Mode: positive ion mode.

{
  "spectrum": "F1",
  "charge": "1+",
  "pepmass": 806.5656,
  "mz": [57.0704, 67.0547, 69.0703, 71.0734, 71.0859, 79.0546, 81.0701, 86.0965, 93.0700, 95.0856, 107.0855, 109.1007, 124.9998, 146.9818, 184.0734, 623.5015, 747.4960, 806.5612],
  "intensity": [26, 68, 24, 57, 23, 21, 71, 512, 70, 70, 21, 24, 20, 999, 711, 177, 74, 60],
  "ion": ["", "C5H7+", "", "", "", "", "C6H9+", "C5H12N+", "C7H9+", "C7H11+", "", "", "", "C2H5NaO4P+", "", "", "C41H73NaO8P+", "precursor"]
}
C44H82NNaO8P+; most likely C44H82NO8P as [M+Na]+. No structure assigned. Class: Glycerophospholipids. Estimated probability 0.81. Eluted at 8.4 min.

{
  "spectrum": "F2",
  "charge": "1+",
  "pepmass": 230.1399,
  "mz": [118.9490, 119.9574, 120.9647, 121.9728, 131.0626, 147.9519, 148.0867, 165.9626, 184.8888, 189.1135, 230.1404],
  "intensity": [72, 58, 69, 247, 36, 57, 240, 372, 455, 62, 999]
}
Ion formula probably C12H16N5+. This ion alone may not settle the call. Eluted at 8.5 min.

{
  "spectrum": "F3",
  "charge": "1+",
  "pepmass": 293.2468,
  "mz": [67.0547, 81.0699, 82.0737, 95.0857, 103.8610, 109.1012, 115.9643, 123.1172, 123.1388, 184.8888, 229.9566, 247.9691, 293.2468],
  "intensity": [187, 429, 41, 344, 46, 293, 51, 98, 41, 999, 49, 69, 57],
  "ion": ["C5H7+", "C6H9+", "", "C7H11+", "", "C8H13+", "", "C9H15+", "", "", "", "", "precursor"]
}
Composition C19H33O2+; not identified further. Estimated probability 0.99. Eluted at 8.5 min.
